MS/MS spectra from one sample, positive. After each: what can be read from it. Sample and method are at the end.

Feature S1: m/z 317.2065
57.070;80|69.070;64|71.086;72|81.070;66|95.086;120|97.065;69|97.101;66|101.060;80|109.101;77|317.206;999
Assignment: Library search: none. Formula candidates: C15H29N2O5+ (96% of fragment height). Small ions: 109.101 C8H13+, 101.060 C5H9O2+, 97.101 C7H13+, 97.065 C6H9O+, 95.086 C7H11+, 81.070 C6H9+, 71.086 C5H11+, 69.070 C5H9+, 57.070 C4H9+. Retention 6.3 min.

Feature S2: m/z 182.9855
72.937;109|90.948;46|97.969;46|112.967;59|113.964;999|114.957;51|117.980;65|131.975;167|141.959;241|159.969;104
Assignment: Reads as inorganic or metal-containing ion. Retention 6.3 min.

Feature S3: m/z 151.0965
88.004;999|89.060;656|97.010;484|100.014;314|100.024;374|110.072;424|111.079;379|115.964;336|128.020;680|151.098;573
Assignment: Ion formula C6H15O4+; adduct and structure open. This scan alone may not settle the call. Much of the strong signal is not assigned to this ion. Retention 6.4 min.

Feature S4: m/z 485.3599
71.086;138 C5H11+|81.070;73 C6H9+|89.060;381|133.086;159|163.075;112 C10H11O2+|165.092;109 C10H13O2+|196.999;83|315.180;82|323.824;79|485.360;999 C29H50NaO4+ (precursor)
Assignment: Ion C29H50NaO4+, likely [M+Na]+ of C29H50O4; structure open. Class: Prenol lipids. This ion alone may not settle the call. Retention 6.4 min.

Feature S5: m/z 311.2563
57.070;145 C4H9+|67.055;174 C5H7+|69.070;183 C5H9+|81.070;465 C6H9+|90.977;198|95.086;495 C7H11+|97.101;192 C7H13+|109.101;174 C8H13+|113.060;171|311.256;999 C17H36NaO3+ (precursor)
Assignment: Ion C17H36NaO3+, likely [M+Na]+ of C17H36O3; structure open. This ion alone may not settle the call. Retention 6.4 min.

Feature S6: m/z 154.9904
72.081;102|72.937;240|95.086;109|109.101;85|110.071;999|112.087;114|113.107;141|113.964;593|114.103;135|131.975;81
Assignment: Probably not a sample metabolite as such: iron adduct ion, FeC4H7N2O+. This scan alone may not settle the call. Retention 6.4 min.

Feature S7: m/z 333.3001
57.070;328 C4H9+|71.086;355 C5H11+|81.034;191 C5H5O+|85.101;274 C6H13+|89.060;999|95.049;266 C6H7O+|95.086;171 C7H11+|109.101;162 C8H13+|133.086;168|151.097;297 C6H15O4+
Assignment: Tentative composition C19H41O4+. Retention 6.4 min.
Structure candidates for C19H40O4 [M+H]+, most likely first: 2-[2-(2-tridecoxyethoxy)ethoxy]ethanol, CCCCCCCCCCCCCOCCOCCOCCO (0.30) | 1-O-(2R-hydroxy-hexadecyl)-glycerol, CCCCCCCCCCCCCCC(O)COCC(O)CO (0.06) | 4-(3,3,3-triethoxypropyl)decan-1-ol, CCCCCCC(CCCO)CCC(OCC)(OCC)OCC (0.03) | 2-[2-(2-tridecan-2-yloxyethoxy)ethoxy]ethanol, CCCCCCCCCCCC(C)OCCOCCOCCO (0.03) | other (0.58)

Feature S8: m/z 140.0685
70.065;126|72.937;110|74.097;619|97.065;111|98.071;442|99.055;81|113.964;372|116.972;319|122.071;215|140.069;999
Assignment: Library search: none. Formula: undetermined. Small ions: 99.055 C4H7N2O+, 98.071 C4H8N3+, 70.065 C4H8N+. Possible markers: 70.065 (proline immonium). Retention 6.4 min.

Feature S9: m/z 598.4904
57.070;494 C4H9+|71.086;397 C5H11+|83.086;57 C6H11+|85.101;364 C6H13+|87.044;78 C4H7O2+|89.060;999|117.091;64 C6H13O2+|133.086;438|177.113;61|371.228;65 C16H35O9+
Assignment: [M+NH4]+ of C31H64O9; a weak lead is CCCCCCCCCCCCCCCOCCOCCOCCOCCOCCOCCOCCOCCO or something close to it. Class: Organooxygen compounds. Retention 6.4 min.
Structure candidates for C31H64O9 [M+NH4]+, most likely first: CCCCCCCCCCCCCCCOCCOCCOCCOCCOCCOCCOCCOCCO (0.63) | other (0.37)

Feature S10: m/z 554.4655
57.070;343 C4H9+|64.978;71|71.086;429 C5H11+|85.101;382 C6H13+|87.044;84 C4H7O2+|89.060;999|133.086;739|134.090;95|177.112;185|327.202;114 C14H31O8+
Assignment: [M+NH4]+ of C29H60O8; a weak lead is CCCCCCCCCCCCCCCOCCOCCOCCOCCOCCOCCOCCO or something close to it. Class: Organooxygen compounds. Retention 6.5 min.
Structure candidates for C29H60O8 [M+NH4]+, most likely first: CCCCCCCCCCCCCCCOCCOCCOCCOCCOCCOCCOCCO (0.63) | other (0.37)

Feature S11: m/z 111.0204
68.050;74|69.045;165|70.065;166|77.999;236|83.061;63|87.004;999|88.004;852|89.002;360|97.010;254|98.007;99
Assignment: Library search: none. Formula: undetermined. Retention 6.5 min.

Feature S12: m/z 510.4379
57.070;451 C4H9+|71.086;616 C5H11+|85.101;455 C6H13+|89.060;999|90.977;107|105.070;60 C8H9+|133.086;535|158.964;82|177.113;118|283.175;176 C12H27O7+
Assignment: [M+NH4]+ of C27H56O7; a weak lead is CCCCCCCCCCCCCCCOCCOCCOCCOCCOCCOCCO or something close to it. Class: Organooxygen compounds. Retention 6.5 min.
Structure candidates for C27H56O7 [M+NH4]+, most likely first: CCCCCCCCCCCCCCCOCCOCCOCCOCCOCCOCCO (0.63) | other (0.37)

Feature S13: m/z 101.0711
59.061;999 C2H7N2+|60.045;225 C2H6NO+|101.071;61 C4H9N2O+ (precursor)
Assignment: Ion C4H9N2O+, likely [M+H]+ of C4H8N2O; structure open. Retention 6.5 min.
Structure candidates for C4H8N2O [M+H]+, most likely first: N-(1-aminoethenyl)acetamide, C=C(N)NC(C)=O (0.19) | N-(methyliminomethyl)acetamide, CN=CNC(C)=O (0.07) | other (0.74)

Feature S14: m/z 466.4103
57.070;692 C4H9+|71.086;657 C5H11+|85.101;463 C6H13+|87.044;129 C4H7O2+|89.060;999|133.086;675|188.071;97|239.149;385 C10H23O6+|449.384;95 C25H53O6+|450.390;96
Assignment: [M+NH4]+ of C25H52O6; a weak lead is CCCCCCCCCCCCCCCOCCOCCOCCOCCOCCO or something close to it. Class: Organooxygen compounds. Retention 6.5 min.
Structure candidates for C25H52O6 [M+NH4]+, most likely first: CCCCCCCCCCCCCCCOCCOCCOCCOCCOCCO (0.54) | other (0.46)

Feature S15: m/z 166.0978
83.061;147 C4H7N2+|84.960;352|107.061;79 C6H7N2+|120.081;160|124.087;999 C6H10N3+|125.071;140 C6H9N2O+|125.082;252|125.090;94|148.087;171 C8H10N3+|166.098;476 C8H12N3O+ (precursor)
Assignment: Ion C8H12N3O+, likely [M+H]+ of C8H11N3O; structure open. Retention 6.5 min.
Structure candidates for C8H11N3O [M+H]+, most likely first: N-(2,5-dimethylpyrimidin-4-yl)acetamide, CC(=O)Nc1nc(C)ncc1C (in silico) (0.09) | CC(=O)Nc1cnc(C)nc1C (in silico) (0.04) | CC(=O)Nc1nc(C)cnc1C (in silico) (0.04) | other (0.83)

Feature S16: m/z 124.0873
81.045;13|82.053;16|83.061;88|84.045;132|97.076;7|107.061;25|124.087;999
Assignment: Ion formula C6H10N3+; adduct and structure open. Retention 6.5 min.

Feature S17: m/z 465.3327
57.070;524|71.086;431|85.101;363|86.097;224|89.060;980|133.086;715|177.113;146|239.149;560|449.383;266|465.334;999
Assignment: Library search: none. Formula: undetermined. Small ions: 133.086 C6H13O3+, 89.060 C4H9O2+, 86.097 C5H12N+, 85.101 C6H13+, 71.086 C5H11+, 57.070 C4H9+. Possible markers: 133.086 (polyethylene glycol unit), 89.060 (polyethylene glycol unit), 86.097 (leucine or isoleucine immonium). Retention 6.5 min.

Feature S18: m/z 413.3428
69.070;170 C5H9+|119.086;164 C9H11+|149.096;455 C10H13O+|151.076;999 C9H11O2+|165.091;527 C10H13O2+|177.091;169 C11H13O2+|189.128;463 C13H17O+|191.107;261 C12H15O2+|205.123;330 C13H17O2+|413.343;186 C28H45O2+ (precursor)
Assignment: Tentative composition C28H45O2+. Class: Prenol lipids. This scan alone may not settle the call. Retention 6.6 min.
Structure candidates for C28H44O2 [M+H]+, most likely first: CC(C)=CCCC(C)CCCC(C)=CCCC1(C)CCc2cc(O)c(C)c(C)c2O1 (0.22) | CC(=CCCC1(C)CCc2c(C)c(O)cc(C)c2O1)CCC=C(C)CCCC(C)C (0.10) | other (0.68)

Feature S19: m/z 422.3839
57.070;718 C4H9+|71.086;838 C5H11+|85.101;647 C6H13+|89.060;999|109.101;273 C8H13+|127.112;507 C8H15O+|133.086;384|180.990;467|195.123;773 C8H19O5+|405.358;339 C23H49O5+
Assignment: [M+NH4]+ of C23H48O5; a weak lead is 2-[2-[2-(2-pentadecoxyethoxy)ethoxy]ethoxy]ethanol, CCCCCCCCCCCCCCCOCCOCCOCCOCCO or something close to it. Class: Organooxygen compounds. Retention 6.6 min.
Structure candidates for C23H48O5 [M+NH4]+, most likely first: 2-[2-[2-(2-pentadecoxyethoxy)ethoxy]ethoxy]ethanol, CCCCCCCCCCCCCCCOCCOCCOCCOCCO (0.64) | other (0.36)

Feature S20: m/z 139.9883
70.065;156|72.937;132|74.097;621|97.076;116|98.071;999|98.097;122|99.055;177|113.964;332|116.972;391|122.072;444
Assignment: Reads as inorganic or metal-containing ion. This scan alone may not settle the call. Retention 6.6 min.

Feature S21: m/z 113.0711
69.045;158 C3H5N2+|70.065;416 C4H8N+|71.029;206|72.081;134|83.061;999 C4H7N2+|89.002;387|90.001;116|95.060;273 C5H7N2+|96.081;255|113.071;625 C5H9N2O+ (precursor)
Assignment: Ion C5H9N2O+, likely [M+H]+ of C5H8N2O; structure open. Retention 6.6 min.

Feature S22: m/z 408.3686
57.070;57 C4H9+|71.086;52 C5H11+|89.060;999|107.070;69 C4H11O3+|133.086;500|134.090;38|151.097;83 C6H15O4+|177.113;85|195.123;757 C8H19O5+|196.127;73
Assignment: [M+NH4]+ of C22H46O5; a weak lead is 2-[2-[2-(2-tetradecoxyethoxy)ethoxy]ethoxy]ethanol, CCCCCCCCCCCCCCOCCOCCOCCOCCO or something close to it. Class: Organooxygen compounds. Retention 6.6 min.
Structure candidates for C22H46O5 [M+NH4]+, most likely first: 2-[2-[2-(2-tetradecoxyethoxy)ethoxy]ethoxy]ethanol, CCCCCCCCCCCCCCOCCOCCOCCOCCO (0.64) | other (0.36)

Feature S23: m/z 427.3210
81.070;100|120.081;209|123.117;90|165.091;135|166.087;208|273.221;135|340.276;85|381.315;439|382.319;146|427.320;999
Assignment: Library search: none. Formula: undetermined. Precursor loses CH2O2 to 381.315. Small ions: 166.087 C9H12NO2+, 165.091 C10H13O2+, 123.117 C9H15+, 120.081 C8H10N+, 81.070 C6H9+. Possible markers: 120.081 (phenylalanine immonium). Retention 6.7 min.

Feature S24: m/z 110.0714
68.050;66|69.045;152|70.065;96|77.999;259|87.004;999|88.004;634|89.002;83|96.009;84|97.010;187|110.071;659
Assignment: Ion formula C5H8N3+; adduct and structure open. This scan alone may not settle the call. Much of the strong signal is not assigned to this ion. Retention 6.7 min.

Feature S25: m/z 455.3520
95.086;51 C7H11+|119.086;49 C9H11+|121.065;47 C8H9O+|121.101;54 C9H13+|193.159;49 C13H21O+|271.154;62|421.347;183|437.342;78 C30H45O2+|439.357;110|455.352;999 C30H47O3+ (precursor)
Assignment: Ion formula C30H47O3+; adduct and structure open. Retention 6.7 min.

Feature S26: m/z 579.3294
152.995;168 C3H6O5P+|162.979;175 C4H4O5P+|180.990;996 C4H6O6P+|216.990;112 C7H6O6P+|219.005;169 C7H8O6P+|235.000;535 C7H8O7P+|237.052;105 C8H14O6P+|244.985;193 C8H6O7P+|262.995;999 C8H8O8P+|319.058;133
Assignment: Ion C28H52O10P+, likely [M+H]+ of C28H51O10P; structure open. Retention 6.7 min.
Structure candidates for C28H51O10P [M+H]+, most likely first: CCCCOC(=O)CC(C(=O)OCCCC)P(=O)(OCCCC)C(CC(=O)OCCCC)C(=O)OCCCC (in silico) (0.18) | other (0.82)

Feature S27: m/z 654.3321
57.070;764 C4H9+|83.049;337 C5H7O+|147.117;747 C11H15+|239.047;204 C11H12O4P+|337.024;999 C11H15O8P2+|393.086;367 C15H23O8P2+|525.182;322 C25H35O8P2+|581.243;469 C29H43O8P2+|582.247;153|637.306;252 C33H51O8P2+
Assignment: Tentative composition C33H54NO8P2+. Retention 6.7 min.
Structure candidates for C33H50O8P2 [M+NH4]+, most likely first: CC(C)(C)c1ccc(OP2(=O)OCC3(CO2)COP(=O)(Oc2ccc(C(C)(C)C)cc2C(C)(C)C)OC3)c(C(C)(C)C)c1 (0.51) | other (0.49)

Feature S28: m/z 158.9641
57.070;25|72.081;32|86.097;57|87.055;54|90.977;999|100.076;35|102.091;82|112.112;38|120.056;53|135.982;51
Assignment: Reads as inorganic or metal-containing ion. This scan alone may not settle the call. Retention 6.8 min.

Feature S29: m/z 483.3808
57.070;95 C4H9+|81.070;95 C6H9+|85.101;65 C6H13+|89.060;369|121.102;67 C9H13+|133.086;214|166.087;72|177.112;67|283.175;84|483.381;999 C30H52NaO3+ (precursor)
Assignment: Tentative composition C30H52NaO3+. This scan alone may not settle the call. Retention 6.8 min.

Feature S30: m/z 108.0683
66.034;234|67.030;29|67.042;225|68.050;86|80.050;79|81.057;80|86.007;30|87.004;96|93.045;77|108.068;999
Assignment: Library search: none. Formula: undetermined. Precursor loses HCN to 81.057. Small ions: 93.045 C5H5N2+, 80.050 C5H6N+, 68.050 C4H6N+, 67.030 C3H3N2+, 66.034 C4H4N+. Retention 6.8 min.

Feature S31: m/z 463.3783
69.070;193 C5H9+|83.086;102 C6H11+|149.096;69 C10H13O+|165.091;999 C10H13O2+|166.095;101|191.107;60 C12H15O2+|203.107;65 C13H15O2+|205.123;139 C13H17O2+|427.357;117 C29H47O2+|428.363;99
Assignment: [M+H]+ of C29H50O4; a weak lead is Cc1c(C)c2c(c(C)c1O)CCC(C)(CCCC(C)CCCC(C)(O)CCCC(C)(C)O)O2 or something close to it. Class: Prenol lipids. Retention 6.8 min.
Structure candidates for C29H50O4 [M+H]+, most likely first: Cc1c(C)c2c(c(C)c1O)CCC(C)(CCCC(C)CCCC(C)(O)CCCC(C)(C)O)O2 (0.15) | Cc1c(C)c2c(c(C)c1O)CCC(C)(CCCC(C)CC(O)CC(C)CCCC(C)(C)O)O2 (0.05) | other (0.80)

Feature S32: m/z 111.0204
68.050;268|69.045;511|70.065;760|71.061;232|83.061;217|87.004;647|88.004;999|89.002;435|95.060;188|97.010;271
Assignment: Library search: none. Formula: undetermined. Retention 6.8 min.

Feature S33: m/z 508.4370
69.070;100 C5H9+|81.070;149 C6H9+|83.086;104 C6H11+|90.977;271|105.070;108 C8H9+|158.964;140|165.091;999 C10H13O2+|166.094;129|427.357;293 C29H47O2+|428.360;162
Assignment: Ion C31H58NO4+, likely [M+NH4]+ of C31H54O4; structure open. Class: Prenol lipids. This scan alone may not settle the call. Retention 6.8 min.

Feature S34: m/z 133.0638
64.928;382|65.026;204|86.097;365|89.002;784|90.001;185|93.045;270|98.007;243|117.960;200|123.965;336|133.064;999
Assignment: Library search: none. Formula: undetermined. Small ions: 93.045 C5H5N2+, 86.097 C5H12N+. Possible markers: 86.097 (leucine or isoleucine immonium). Retention 6.9 min.

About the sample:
Source: Homo sapiens
MS platform: Q Exactive
Study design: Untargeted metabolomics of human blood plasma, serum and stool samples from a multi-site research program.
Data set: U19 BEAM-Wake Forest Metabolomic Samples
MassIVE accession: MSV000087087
